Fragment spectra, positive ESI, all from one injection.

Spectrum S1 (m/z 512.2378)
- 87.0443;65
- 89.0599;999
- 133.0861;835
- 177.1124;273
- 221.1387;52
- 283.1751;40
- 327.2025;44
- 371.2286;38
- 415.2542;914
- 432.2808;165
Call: [M+NH4]+ of C18H38O13S, probably O=S(=O)(O)OCCOCCOCCOCCOCCOCCOCCOCCOCCO. Likely class: Organic sulfuric acids and derivatives. Retention time: 3.5 min.
Candidates for C18H38O13S [M+NH4]+, with the chance of each: O=S(=O)(O)OCCOCCOCCOCCOCCOCCOCCOCCOCCO: 72%; other: 28%
Peaks: 87.0443: C4H7O2+; 89.0599: C4H9O2+ from *CCOCCO; 133.0861: C6H13O3+ from *CCOCCOCCO; 177.1124: C8H17O4+ from *CCOCCOCCOCCO; 221.1387: C10H21O5+ from *CCOCCOCCOCCOCCO; 327.2025: C14H31O8+ from *OCCOCCOCCOCCOCCOCCOCCO; 415.2542: C18H39O10+ from *OCCOCCOCCOCCOCCOCCOCCOCCOCCO

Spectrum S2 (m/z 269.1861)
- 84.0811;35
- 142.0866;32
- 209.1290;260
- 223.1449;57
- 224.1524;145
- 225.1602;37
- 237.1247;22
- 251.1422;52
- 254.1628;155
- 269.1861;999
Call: Ion formula probably C14H25N2O3+. Retention time: 3.5 min.
Peaks: 84.0811: C5H10N+; 142.0866: C7H12NO2+; 209.1290: C11H17N2O2+ (loss of C3H8O); 223.1449: C12H19N2O2+ (loss of C2H6O); 224.1524: C12H20N2O2+•; 225.1602: C12H21N2O2+ (loss of C2H4O); 254.1628: C13H22N2O3+•; 269.1861: C14H25N2O3+ precursor

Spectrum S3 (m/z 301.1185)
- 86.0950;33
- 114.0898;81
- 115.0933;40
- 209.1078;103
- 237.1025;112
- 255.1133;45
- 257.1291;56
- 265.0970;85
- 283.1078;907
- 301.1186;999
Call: Likely formula C16H16N2O4 ([M+H]+, ion C16H17N2O4+). Retention time: 3.5 min.
Candidates for C16H16N2O4 [M+H]+, with the chance of each: O=C(O)CCc1ccnc(-c2cc(CCC(=O)O)ccn2)c1: 6%; Nc1ccc(-c2ccc(N)c(CC(=O)O)c2)cc1CC(=O)O: 4%; other: 90%
Peaks: 209.1078: C14H13N2+ (loss of C2H4O4); 237.1025: C15H13N2O+ (loss of CH2O2 + H2O); 255.1133: C15H15N2O2+ (loss of CH2O2); 257.1291: C15H17N2O2+ (loss of CO2); 265.0970: C16H13N2O2+ (loss of 2 H2O); 283.1078: C16H15N2O3+ (loss of H2O); 301.1186: C16H17N2O4+ precursor

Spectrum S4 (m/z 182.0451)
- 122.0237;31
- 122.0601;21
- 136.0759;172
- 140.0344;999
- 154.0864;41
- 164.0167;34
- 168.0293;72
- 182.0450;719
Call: [M+H]+ of C8H7NO4, probably COC(=O)c1cccc(C(=O)O)n1. Likely class: Pyridines and derivatives. Retention time: 3.5 min.
Candidates for C8H7NO4 [M+H]+, with the chance of each: COC(=O)c1cccc(C(=O)O)n1: 71%; other: 29%
Peaks: 140.0344: C6H6NO3+ (loss of C2H2O); 168.0293: C7H6NO4+ (loss of CH2); 182.0450: C8H8NO4+ precursor

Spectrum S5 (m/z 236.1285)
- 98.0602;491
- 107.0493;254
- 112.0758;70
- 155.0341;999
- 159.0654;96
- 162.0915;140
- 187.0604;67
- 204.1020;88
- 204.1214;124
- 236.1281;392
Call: Likely formula C13H17NO3 ([M+H]+, ion C13H18NO3+). Retention time: 3.5 min.

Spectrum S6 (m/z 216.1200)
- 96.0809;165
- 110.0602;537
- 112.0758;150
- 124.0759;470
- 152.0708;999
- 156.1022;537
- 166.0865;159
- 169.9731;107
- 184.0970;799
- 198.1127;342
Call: No annotation. Retention time: 3.5 min.

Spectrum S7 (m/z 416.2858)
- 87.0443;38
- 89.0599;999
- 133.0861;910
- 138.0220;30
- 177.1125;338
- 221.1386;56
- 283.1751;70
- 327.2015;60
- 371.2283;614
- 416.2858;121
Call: Likely formula C18H38O9 ([M+NH4]+, ion C18H42NO9+). Likely class: Organooxygen compounds. Retention time: 3.6 min.
Candidates for C18H38O9 [M+NH4]+, with the chance of each: 3,6,9,12,15,18,21,24-octaoxahexacosan-1-ol, CCOCCOCCOCCOCCOCCOCCOCCOCCO: 41%; other: 59%
Peaks: 89.0599: C4H9O2+; 133.0861: C6H13O3+; 177.1125: C8H17O4+; 221.1386: C10H21O5+; 283.1751: C12H27O7+; 327.2015: C14H31O8+ (loss of C4H11NO); 371.2283: C16H35O9+ (loss of C2H7N); 416.2858: C18H42NO9+ precursor

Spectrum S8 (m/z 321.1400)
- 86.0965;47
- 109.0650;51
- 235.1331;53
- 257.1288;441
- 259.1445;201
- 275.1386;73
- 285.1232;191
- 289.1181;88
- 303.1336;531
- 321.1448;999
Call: Fragments with one fitting formula: 109.0650 C7H9O+, 86.0965 C5H12N+. Retention time: 3.6 min.

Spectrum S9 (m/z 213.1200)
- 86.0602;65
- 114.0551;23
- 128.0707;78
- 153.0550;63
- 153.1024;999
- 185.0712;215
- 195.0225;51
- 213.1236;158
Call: Fragments with one fitting formula: 86.0602 C4H8NO+. Retention time: 3.6 min.

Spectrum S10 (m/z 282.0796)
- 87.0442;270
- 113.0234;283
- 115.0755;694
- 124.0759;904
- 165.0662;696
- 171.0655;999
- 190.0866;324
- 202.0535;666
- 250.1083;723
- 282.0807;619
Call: Ranked ion formulas (unconfirmed): C13H16NO4S+ (81% of fragment height). The first would be C13H15NO4S as [M+H]+. Assuming C13H16NO4S+: fragment formulas: 250.1083 C13H16NO4+, 202.0535 C8H12NO3S+, 190.0866 C11H12NO2+, 171.0655 C8H11O4+, 124.0759 C7H10NO+, 115.0755 C6H11O2+, 113.0234 C5H5O3+, 87.0442 C4H7O2+. Retention time: 3.6 min.

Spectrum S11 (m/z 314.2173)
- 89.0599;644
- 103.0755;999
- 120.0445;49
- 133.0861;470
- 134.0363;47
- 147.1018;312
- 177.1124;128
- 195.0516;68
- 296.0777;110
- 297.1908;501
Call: [M+NH4]+ of C13H28O7, probably hexaethylene glycol monomethyl ether, COCCOCCOCCOCCOCCOCCO. Likely class: Organooxygen compounds. Retention time: 3.6 min.
Candidates for C13H28O7 [M+NH4]+, with the chance of each: hexaethylene glycol monomethyl ether, COCCOCCOCCOCCOCCOCCO: 79%; other: 21%
Peaks: 89.0599: C4H9O2+; 103.0755: C5H11O2+ from *CCOCCOC; 133.0861: C6H13O3+; 147.1018: C7H15O3+ from *CCOCCOCCOC; 297.1908: C13H29O7+ (loss of NH3)

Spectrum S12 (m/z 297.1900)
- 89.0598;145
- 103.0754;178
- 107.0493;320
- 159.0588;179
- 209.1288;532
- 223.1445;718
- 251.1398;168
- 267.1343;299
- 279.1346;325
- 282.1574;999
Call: Fragments with one fitting formula: 107.0493 C7H7O+, 103.0754 C5H11O2+, 89.0598 C4H9O2+. Retention time: 3.7 min.

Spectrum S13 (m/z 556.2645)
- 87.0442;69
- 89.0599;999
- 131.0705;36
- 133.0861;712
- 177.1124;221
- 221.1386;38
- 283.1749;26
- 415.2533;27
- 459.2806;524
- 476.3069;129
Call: Tentatively O=S(=O)(O)OCCOCCOCCOCCOCCOCCOCCOCCOCCOCCO (C20H42O14S, [M+NH4]+). Likely class: Organic sulfuric acids and derivatives. Retention time: 3.7 min.
Candidates for C20H42O14S [M+NH4]+, with the chance of each: O=S(=O)(O)OCCOCCOCCOCCOCCOCCOCCOCCOCCOCCO: 65%; other: 35%
Peaks: 87.0442: C4H7O2+; 89.0599: C4H9O2+; 133.0861: C6H13O3+; 177.1124: C8H17O4+; 459.2806: C20H43O11+ (loss of H3NO3S)

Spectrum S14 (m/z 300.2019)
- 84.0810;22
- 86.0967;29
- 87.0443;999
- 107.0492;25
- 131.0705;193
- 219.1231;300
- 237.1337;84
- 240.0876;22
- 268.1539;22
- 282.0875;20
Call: Tentatively Hexaethylene glycol, OCCOCCOCCOCCOCCOCCO (C12H26O7, [M+NH4]+). Retention time: 3.7 min.
Candidates for C12H26O7 [M+NH4]+, with the chance of each: Hexaethylene glycol, OCCOCCOCCOCCOCCOCCO: 61%; other: 39%
Peaks: 87.0443: C4H7O2+; 131.0705: C6H11O3+; 219.1231: C10H19O5+ (loss of C2H11NO2); 237.1337: C10H21O6+ (loss of C2H9NO)

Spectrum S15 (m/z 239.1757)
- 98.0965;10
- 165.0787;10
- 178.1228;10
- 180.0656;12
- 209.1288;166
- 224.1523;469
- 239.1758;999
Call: Ion formula probably C13H23N2O2+. Retention time: 3.7 min.
Peaks: 209.1288: C11H17N2O2+ (loss of C2H6); 224.1523: C12H20N2O2+•; 239.1758: C13H23N2O2+ precursor

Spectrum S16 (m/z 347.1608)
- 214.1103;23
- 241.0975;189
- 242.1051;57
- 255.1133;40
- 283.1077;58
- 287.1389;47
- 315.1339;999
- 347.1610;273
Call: Tentatively COc1cc(-c2nc3c(n2O)C(=O)CC(C)(C)C3)cc(OC)c1OC or a related isomer (C18H22N2O5, [M+H]+). Retention time: 3.7 min.
Peaks: 241.0975: C14H13N2O2+; 255.1133: C15H15N2O2+ (loss of C3H8O3); 283.1077: C16H15N2O3+ (loss of C2H8O2); 287.1389: C16H19N2O3+ (loss of C2H4O2); 315.1339: C17H19N2O4+ (loss of CH4O); 347.1610: C18H23N2O5+ precursor

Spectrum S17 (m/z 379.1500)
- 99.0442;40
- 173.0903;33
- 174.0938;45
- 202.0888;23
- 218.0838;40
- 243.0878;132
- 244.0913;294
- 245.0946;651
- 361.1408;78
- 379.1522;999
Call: Ion formula probably C18H23N2O7+. A better scan would help confirm this. Retention time: 3.7 min.

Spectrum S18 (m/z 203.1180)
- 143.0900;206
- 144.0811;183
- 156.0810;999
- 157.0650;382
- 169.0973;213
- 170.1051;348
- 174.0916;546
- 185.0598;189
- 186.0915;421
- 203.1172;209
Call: Likely formula C12H14N2O ([M+H]+, ion C12H15N2O+). Retention time: 3.7 min.
Candidates for C12H14N2O [M+H]+, with the chance of each: 2,3,4,9-tetrahydro-1H-pyrido[3,4-b]indol-1-ylmethanol, OCC1NCCc2c1[nH]c1ccccc21: 10%; other: 90%
Peaks: 144.0811: C10H10N+ (loss of C2H5NO); 156.0810: C11H10N+ (loss of CH5NO); 157.0650: C11H9O+ (loss of CH6N2); 174.0916: C11H12NO+ (loss of CH3N); 186.0915: C12H12NO+ (loss of NH3); 203.1172: C12H15N2O+ precursor

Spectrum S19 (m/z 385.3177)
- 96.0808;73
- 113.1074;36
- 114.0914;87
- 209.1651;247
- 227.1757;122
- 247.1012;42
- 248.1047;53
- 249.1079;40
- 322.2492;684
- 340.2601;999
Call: Mass differences fit C2H7N to 340.2601. Ranked ion formulas (unconfirmed): C20H41N4O3+ (76% of fragment height). The first would be C20H40N4O3 as [M+H]+. Assuming C20H41N4O3+: assigned ions: 340.2601 C18H34N3O3+, 322.2492 C18H32N3O2+, 227.1757 C12H23N2O2+, 209.1651 C12H21N2O+, 114.0914 C6H12NO+, 96.0808 C6H10N+. Retention time: 3.7 min.

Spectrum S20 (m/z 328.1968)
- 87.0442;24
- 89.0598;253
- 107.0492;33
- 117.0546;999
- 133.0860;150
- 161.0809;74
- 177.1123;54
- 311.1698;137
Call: [M+NH4]+ of C13H26O8, probably COC(=O)COCCOCCOCCOCCOCCO. Likely class: Carboxylic acids and derivatives. Retention time: 3.7 min.
Candidates for C13H26O8 [M+NH4]+, with the chance of each: COC(=O)COCCOCCOCCOCCOCCO: 73%; other: 27%
Peaks: 89.0598: C4H9O2+ from *CCOCCO; 117.0546: C5H9O3+; 133.0860: C6H13O3+ from *CCOCCOCCO; 161.0809: C7H13O4+; 177.1123: C8H17O4+ from *CCOCCOCCOCCO; 311.1698: C13H27O8+ (loss of NH3)

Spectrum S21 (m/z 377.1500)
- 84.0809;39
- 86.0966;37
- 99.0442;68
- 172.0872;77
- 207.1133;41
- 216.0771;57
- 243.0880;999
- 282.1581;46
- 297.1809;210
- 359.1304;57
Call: Fragments with one fitting formula: 172.0872 C10H10N3+, 99.0442 C5H7O2+. Retention time: 3.7 min.

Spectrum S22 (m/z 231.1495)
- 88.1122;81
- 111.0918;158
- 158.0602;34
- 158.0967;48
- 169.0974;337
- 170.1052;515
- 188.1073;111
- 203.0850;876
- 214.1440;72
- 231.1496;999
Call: Ion formula probably C14H19N2O+. The call may need more than this one scan. Much of the strong signal is not assigned to this ion. Retention time: 3.7 min.

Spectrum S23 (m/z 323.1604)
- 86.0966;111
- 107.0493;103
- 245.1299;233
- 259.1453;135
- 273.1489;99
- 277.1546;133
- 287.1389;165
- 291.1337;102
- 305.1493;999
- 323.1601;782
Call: Likely formula C16H22N2O5 ([M+H]+, ion C16H23N2O5+). A better scan would help confirm this. Retention time: 3.8 min.
Peaks: 86.0966: C5H12N+; 107.0493: C7H7O+; 259.1453: C15H19N2O2+ (loss of CH2O2 + H2O); 277.1546: C15H21N2O3+ (loss of CH2O2); 287.1389: C16H19N2O3+ (loss of 2 H2O); 291.1337: C15H19N2O4+ (loss of CH4O); 305.1493: C16H21N2O4+ (loss of H2O); 323.1601: C16H23N2O5+ precursor

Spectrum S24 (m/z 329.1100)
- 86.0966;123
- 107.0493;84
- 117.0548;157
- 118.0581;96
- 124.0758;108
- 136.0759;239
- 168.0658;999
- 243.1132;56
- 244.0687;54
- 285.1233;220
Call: Fragments with one fitting formula: 168.0658 C8H10NO3+, 136.0759 C8H10NO+, 124.0758 C7H10NO+, 117.0548 C5H9O3+, 107.0493 C7H7O+, 86.0966 C5H12N+. Commonly read as 136.0759 (tyrosine immonium), though other structures fit. Ranked ion formulas (unconfirmed): C12H17N4O7+ (73% of fragment height). Retention time: 3.8 min.

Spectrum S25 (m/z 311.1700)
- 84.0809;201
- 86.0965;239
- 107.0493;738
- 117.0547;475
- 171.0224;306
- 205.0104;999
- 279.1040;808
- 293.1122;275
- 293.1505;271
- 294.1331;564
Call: Fragments with one fitting formula: 117.0547 C5H9O3+, 107.0493 C7H7O+, 86.0965 C5H12N+, 84.0809 C5H10N+. Commonly read as 86.0965 (leucine or isoleucine immonium), 84.0809 (lysine or pipecolate immonium), though other structures fit. Retention time: 3.8 min.

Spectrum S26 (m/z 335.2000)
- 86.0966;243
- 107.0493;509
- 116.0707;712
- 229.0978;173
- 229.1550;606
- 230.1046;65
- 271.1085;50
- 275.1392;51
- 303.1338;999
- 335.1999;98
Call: Fragments with one fitting formula: 116.0707 C5H10NO2+, 107.0493 C7H7O+, 86.0966 C5H12N+. Commonly read as 86.0966 (leucine or isoleucine immonium), though other structures fit. Retention time: 3.8 min.

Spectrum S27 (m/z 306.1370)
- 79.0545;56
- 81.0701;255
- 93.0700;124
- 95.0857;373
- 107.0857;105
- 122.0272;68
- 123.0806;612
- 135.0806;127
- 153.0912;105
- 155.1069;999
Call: Ion formula probably C13H24NO5S+. Retention time: 3.8 min.
Peaks: 79.0545: C6H7+; 81.0701: C6H9+; 93.0700: C7H9+; 95.0857: C7H11+; 107.0857: C8H11+; 122.0272: C3H8NO2S+; 123.0806: C8H11O+; 135.0806: C9H11O+; 153.0912: C9H13O2+; 155.1069: C9H15O2+

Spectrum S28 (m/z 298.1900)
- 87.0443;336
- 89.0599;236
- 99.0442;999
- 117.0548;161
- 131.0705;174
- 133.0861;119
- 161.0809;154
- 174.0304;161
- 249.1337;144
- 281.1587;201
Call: Fragments with one fitting formula: 133.0861 C6H13O3+, 89.0599 C4H9O2+, 87.0443 C4H7O2+. Commonly read as 89.0599 (polyethylene glycol unit), though other structures fit. Retention time: 3.8 min.

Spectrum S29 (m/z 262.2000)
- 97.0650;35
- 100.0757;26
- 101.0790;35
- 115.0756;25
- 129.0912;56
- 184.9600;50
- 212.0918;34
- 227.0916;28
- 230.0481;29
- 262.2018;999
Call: Fragments with one fitting formula: 129.0912 C7H13O2+, 115.0756 C6H11O2+, 100.0757 C5H10NO+. Retention time: 3.8 min.

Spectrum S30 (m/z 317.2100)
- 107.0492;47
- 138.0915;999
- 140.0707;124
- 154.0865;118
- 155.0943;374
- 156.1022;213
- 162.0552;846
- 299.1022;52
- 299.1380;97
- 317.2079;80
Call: Fragments with one fitting formula: 138.0915 C8H12NO+. Retention time: 3.8 min.

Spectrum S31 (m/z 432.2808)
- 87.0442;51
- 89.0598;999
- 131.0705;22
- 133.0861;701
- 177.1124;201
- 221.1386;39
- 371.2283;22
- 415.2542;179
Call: [M+NH4]+ of C18H38O10, probably Nonaethylene glycol, OCCOCCOCCOCCOCCOCCOCCOCCOCCO. Likely class: Organooxygen compounds. Retention time: 3.8 min.
Candidates for C18H38O10 [M+NH4]+, with the chance of each: Nonaethylene glycol, OCCOCCOCCOCCOCCOCCOCCOCCOCCO: 88%; other: 12%
Peaks: 87.0442: C4H7O2+; 89.0598: C4H9O2+ from *CCOCCO; 133.0861: C6H13O3+ from *CCOCCOCCO; 177.1124: C8H17O4+ from *CCOCCOCCOCCO; 415.2542: C18H39O10+ (loss of NH3)

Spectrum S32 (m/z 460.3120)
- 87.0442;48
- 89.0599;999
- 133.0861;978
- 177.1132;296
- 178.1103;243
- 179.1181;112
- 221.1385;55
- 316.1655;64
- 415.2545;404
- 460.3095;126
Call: Tentatively PEG-10EO, CCOCCOCCOCCOCCOCCOCCOCCOCCOCCO (C20H42O10, [M+NH4]+). Likely class: Organooxygen compounds. Retention time: 3.8 min.
Candidates for C20H42O10 [M+NH4]+, with the chance of each: PEG-10EO, CCOCCOCCOCCOCCOCCOCCOCCOCCOCCO: 54%; other: 46%
Peaks: 87.0442: C4H7O2+; 89.0599: C4H9O2+; 133.0861: C6H13O3+; 177.1132: C8H17O4+; 221.1385: C10H21O5+; 415.2545: C18H39O10+ (loss of C2H7N); 460.3095: C20H46NO10+ precursor

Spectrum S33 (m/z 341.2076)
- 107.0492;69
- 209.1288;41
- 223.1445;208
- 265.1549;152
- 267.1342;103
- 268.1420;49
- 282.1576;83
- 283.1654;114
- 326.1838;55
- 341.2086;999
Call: Fragments with one fitting formula: 107.0492 C7H7O+. Ranked ion formulas (unconfirmed): C17H29N2O5+ (81% of fragment height). Retention time: 3.8 min.

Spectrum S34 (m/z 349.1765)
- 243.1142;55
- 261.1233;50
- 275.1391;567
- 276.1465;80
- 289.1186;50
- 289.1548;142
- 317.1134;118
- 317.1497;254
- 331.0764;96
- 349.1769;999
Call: Ion formula probably C18H25N2O5+. Retention time: 3.8 min.
Peaks: 261.1233: C14H17N2O3+ (loss of C4H8O2); 275.1391: C15H19N2O3+ (loss of C3H6O2); 276.1465: C15H20N2O3+•; 289.1186: C15H17N2O4+ (loss of C3H8O); 289.1548: C16H21N2O3+ (loss of C2H4O2); 317.1497: C17H21N2O4+ (loss of CH4O); 349.1769: C18H25N2O5+ precursor

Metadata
Source given for the study: environmental samples
MS platform: Q Exactive
Study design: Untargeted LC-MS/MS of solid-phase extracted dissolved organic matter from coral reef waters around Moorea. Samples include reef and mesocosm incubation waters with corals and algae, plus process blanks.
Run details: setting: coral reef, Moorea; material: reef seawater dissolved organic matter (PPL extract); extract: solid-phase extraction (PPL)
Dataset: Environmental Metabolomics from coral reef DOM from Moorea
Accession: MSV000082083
